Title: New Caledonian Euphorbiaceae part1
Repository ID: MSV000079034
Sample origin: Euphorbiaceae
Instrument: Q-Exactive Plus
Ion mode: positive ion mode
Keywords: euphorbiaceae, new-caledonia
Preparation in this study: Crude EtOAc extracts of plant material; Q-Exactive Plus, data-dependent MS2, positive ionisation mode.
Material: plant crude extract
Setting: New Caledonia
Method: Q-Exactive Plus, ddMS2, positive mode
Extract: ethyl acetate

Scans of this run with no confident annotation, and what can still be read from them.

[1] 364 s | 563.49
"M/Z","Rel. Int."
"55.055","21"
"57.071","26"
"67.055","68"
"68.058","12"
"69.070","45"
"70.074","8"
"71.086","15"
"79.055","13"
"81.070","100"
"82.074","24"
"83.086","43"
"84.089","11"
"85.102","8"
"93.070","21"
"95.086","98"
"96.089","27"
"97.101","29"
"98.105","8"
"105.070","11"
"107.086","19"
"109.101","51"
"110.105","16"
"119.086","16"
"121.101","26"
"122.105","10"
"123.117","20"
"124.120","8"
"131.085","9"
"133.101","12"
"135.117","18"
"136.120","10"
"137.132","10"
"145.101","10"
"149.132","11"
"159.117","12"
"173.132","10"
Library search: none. No confident formula. Low-mass fragments fit 173.132 C13H17+, 159.117 C12H15+, 149.132 C11H17+, 145.101 C11H13+, 137.132 C10H17+, 135.117 C10H15+, 133.101 C10H13+, 131.085 C10H11+, 123.117 C9H15+, 121.101 C9H13+, 119.086 C9H11+, 109.101 C8H13+, 107.086 C8H11+, 105.070 C8H9+, 97.101 C7H13+, 95.086 C7H11+, 93.070 C7H9+, 85.102 C6H13+, 83.086 C6H11+, 81.070 C6H9+, 79.055 C6H7+, 71.086 C5H11+, 69.070 C5H9+, 67.055 C5H7+, 57.071 C4H9+, 55.055 C4H7+.

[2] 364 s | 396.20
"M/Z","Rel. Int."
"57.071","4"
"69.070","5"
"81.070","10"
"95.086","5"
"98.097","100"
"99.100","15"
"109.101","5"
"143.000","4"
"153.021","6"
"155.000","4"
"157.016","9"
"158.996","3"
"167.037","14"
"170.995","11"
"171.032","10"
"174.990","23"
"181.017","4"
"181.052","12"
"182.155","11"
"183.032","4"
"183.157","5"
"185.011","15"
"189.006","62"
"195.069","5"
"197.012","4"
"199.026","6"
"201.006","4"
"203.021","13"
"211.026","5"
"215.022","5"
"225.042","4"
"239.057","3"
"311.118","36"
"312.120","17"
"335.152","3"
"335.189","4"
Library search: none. No confident formula. Low-mass fragments fit 98.097 C6H12N+, 81.070 C6H9+, 69.070 C5H9+.

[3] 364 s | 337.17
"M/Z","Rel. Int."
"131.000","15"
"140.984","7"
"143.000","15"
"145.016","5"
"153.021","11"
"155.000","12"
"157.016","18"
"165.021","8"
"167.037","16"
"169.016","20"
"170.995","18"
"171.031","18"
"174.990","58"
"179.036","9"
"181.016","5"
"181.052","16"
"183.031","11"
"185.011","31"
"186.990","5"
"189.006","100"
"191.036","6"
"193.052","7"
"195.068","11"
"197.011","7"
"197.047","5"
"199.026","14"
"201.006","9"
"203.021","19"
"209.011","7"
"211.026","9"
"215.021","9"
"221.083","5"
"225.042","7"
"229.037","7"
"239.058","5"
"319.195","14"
Reads as nickel adduct ion (NiC15H35O2S+). Estimated probability 0.66.

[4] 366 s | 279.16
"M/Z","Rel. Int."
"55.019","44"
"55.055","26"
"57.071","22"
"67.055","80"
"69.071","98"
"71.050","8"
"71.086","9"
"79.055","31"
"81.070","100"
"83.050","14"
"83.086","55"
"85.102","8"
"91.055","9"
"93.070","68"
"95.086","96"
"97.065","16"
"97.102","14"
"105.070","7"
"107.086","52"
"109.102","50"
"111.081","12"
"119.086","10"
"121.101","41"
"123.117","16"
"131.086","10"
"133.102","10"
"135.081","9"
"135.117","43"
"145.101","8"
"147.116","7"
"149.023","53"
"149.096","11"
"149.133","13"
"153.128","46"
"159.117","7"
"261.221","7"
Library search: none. No confident formula. Low-mass fragments fit 159.117 C12H15+, 149.133 C11H17+, 147.116 C11H15+, 145.101 C11H13+, 135.117 C10H15+, 133.102 C10H13+, 131.086 C10H11+, 123.117 C9H15+, 121.101 C9H13+, 119.086 C9H11+, 111.081 C7H11O+, 109.102 C8H13+, 107.086 C8H11+, 105.070 C8H9+, 97.102 C7H13+, 97.065 C6H9O+, 95.086 C7H11+, 93.070 C7H9+, 91.055 C7H7+, 85.102 C6H13+, 83.086 C6H11+, 83.050 C5H7O+, 81.070 C6H9+, 79.055 C6H7+, 71.086 C5H11+, 71.050 C4H7O+, 69.071 C5H9+, 67.055 C5H7+, 57.071 C4H9+, 55.055 C4H7+, 55.019 C3H3O+.

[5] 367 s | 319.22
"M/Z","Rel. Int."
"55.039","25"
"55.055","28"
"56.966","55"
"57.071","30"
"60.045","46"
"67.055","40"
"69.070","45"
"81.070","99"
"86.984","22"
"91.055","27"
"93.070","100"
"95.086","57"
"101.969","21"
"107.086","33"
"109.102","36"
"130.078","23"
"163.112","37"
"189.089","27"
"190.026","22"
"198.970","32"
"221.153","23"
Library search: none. No confident formula. Low-mass fragments fit 109.102 C8H13+, 107.086 C8H11+, 95.086 C7H11+, 93.070 C7H9+, 91.055 C7H7+, 81.070 C6H9+, 69.070 C5H9+, 67.055 C5H7+, 60.045 C2H6NO+, 57.071 C4H9+, 55.055 C4H7+. Often a marker: 91.055 (benzyl or tropylium); isomers are possible.

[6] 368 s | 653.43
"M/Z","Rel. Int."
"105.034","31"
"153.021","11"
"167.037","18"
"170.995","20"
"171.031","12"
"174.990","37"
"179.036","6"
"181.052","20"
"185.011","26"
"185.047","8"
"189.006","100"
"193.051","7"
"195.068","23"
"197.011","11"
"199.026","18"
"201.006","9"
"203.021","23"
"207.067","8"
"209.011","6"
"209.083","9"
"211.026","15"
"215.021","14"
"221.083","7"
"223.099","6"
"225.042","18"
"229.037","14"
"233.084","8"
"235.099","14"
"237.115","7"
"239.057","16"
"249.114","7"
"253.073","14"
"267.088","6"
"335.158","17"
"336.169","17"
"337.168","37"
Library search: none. No confident formula.

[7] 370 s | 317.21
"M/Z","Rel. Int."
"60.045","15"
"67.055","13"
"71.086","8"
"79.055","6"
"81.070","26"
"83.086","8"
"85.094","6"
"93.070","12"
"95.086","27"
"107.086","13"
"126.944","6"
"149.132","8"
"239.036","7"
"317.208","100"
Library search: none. No confident formula. Low-mass fragments fit 149.132 C11H17+, 107.086 C8H11+, 95.086 C7H11+, 93.070 C7H9+, 83.086 C6H11+, 81.070 C6H9+, 79.055 C6H7+, 71.086 C5H11+, 67.055 C5H7+, 60.045 C2H6NO+.

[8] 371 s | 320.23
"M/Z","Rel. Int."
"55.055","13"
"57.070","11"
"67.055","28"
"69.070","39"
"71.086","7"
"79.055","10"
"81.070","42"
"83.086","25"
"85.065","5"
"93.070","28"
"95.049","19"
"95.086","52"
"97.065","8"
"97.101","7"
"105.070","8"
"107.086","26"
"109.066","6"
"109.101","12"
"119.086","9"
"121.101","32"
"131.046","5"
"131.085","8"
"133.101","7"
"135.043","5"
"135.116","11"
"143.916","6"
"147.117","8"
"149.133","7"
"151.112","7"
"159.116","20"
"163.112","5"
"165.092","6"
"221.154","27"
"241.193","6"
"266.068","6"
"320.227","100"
Tentative composition C20H31O3+. The selected precursor is its M+1 isotope peak. Estimated probability 0.75.

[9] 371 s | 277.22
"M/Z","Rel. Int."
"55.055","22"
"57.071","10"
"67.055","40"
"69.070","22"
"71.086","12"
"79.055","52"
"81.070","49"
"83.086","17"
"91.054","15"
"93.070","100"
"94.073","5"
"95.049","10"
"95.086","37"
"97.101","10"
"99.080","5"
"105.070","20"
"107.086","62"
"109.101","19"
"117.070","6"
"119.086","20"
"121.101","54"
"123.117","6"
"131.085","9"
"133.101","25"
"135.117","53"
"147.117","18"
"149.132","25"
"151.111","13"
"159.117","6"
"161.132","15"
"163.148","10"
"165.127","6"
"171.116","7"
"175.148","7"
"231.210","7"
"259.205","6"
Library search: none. No confident formula. Low-mass fragments fit 71.086 C5H11+, 69.070 C5H9+, 67.055 C5H7+, 57.071 C4H9+, 55.055 C4H7+.

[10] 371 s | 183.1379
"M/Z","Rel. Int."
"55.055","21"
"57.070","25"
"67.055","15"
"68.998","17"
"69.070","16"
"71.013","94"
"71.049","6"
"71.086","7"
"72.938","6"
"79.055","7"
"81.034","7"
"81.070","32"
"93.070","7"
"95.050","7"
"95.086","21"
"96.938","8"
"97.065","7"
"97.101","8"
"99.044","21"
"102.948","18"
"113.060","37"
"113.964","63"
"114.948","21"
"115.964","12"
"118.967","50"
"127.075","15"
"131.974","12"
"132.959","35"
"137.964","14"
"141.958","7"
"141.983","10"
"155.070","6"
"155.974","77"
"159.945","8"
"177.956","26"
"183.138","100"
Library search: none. No confident formula. Low-mass fragments fit 97.101 C7H13+, 95.086 C7H11+, 95.050 C6H7O+, 93.070 C7H9+, 81.070 C6H9+, 81.034 C5H5O+, 79.055 C6H7+, 71.086 C5H11+, 71.049 C4H7O+, 71.013 C3H3O2+, 69.070 C5H9+, 67.055 C5H7+, 57.070 C4H9+, 55.055 C4H7+.

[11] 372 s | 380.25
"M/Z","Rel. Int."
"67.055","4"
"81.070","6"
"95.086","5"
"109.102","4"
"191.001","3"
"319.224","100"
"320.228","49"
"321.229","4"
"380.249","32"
C20H36NaO5+; most likely C20H36O5 as [M+Na]+. No structure assigned. The selected precursor is its M+1 isotope peak. Estimated probability 0.75.

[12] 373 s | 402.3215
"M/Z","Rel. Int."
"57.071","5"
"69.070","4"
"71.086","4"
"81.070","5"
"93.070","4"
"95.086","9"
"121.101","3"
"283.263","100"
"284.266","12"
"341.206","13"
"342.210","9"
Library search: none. No confident formula. Low-mass fragments fit 95.086 C7H11+.

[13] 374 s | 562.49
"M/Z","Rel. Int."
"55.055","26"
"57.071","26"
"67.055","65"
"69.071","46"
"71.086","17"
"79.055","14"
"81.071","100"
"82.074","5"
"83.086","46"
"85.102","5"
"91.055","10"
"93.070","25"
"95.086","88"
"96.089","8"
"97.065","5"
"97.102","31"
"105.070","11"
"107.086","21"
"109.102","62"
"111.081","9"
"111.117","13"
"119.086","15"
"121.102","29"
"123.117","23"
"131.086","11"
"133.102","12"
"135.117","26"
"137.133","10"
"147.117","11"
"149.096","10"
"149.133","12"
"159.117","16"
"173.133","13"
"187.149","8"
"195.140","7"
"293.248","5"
Composition C36H65O4+; not identified further. The selected precursor is its M+1 isotope peak. Estimated probability 0.94.

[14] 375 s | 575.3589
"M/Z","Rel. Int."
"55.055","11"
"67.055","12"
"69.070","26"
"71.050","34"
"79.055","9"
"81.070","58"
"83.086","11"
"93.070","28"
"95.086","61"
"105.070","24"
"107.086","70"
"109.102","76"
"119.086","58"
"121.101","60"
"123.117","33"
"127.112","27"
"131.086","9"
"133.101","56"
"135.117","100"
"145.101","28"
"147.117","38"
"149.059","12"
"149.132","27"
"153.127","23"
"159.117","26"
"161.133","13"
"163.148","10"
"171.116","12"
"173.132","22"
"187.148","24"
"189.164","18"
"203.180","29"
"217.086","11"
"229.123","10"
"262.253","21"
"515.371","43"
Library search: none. No confident formula. Low-mass fragments fit 173.132 C13H17+, 163.148 C12H19+, 161.133 C12H17+, 159.117 C12H15+, 149.132 C11H17+, 147.117 C11H15+, 145.101 C11H13+, 135.117 C10H15+, 133.101 C10H13+, 131.086 C10H11+, 123.117 C9H15+, 121.101 C9H13+, 119.086 C9H11+, 109.102 C8H13+, 107.086 C8H11+, 105.070 C8H9+, 95.086 C7H11+, 93.070 C7H9+, 83.086 C6H11+, 81.070 C6H9+, 79.055 C6H7+, 71.050 C4H7O+, 69.070 C5H9+, 67.055 C5H7+, 55.055 C4H7+.

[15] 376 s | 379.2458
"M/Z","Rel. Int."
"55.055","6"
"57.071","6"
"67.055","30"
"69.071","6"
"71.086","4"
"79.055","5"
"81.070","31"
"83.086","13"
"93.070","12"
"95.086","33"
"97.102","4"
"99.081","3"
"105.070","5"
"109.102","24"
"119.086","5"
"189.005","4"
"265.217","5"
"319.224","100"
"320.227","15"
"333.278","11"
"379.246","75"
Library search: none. No confident formula. Low-mass fragments fit 109.102 C8H13+, 105.070 C8H9+, 95.086 C7H11+, 93.070 C7H9+, 83.086 C6H11+, 81.070 C6H9+, 69.071 C5H9+, 67.055 C5H7+, 57.071 C4H9+, 55.055 C4H7+.
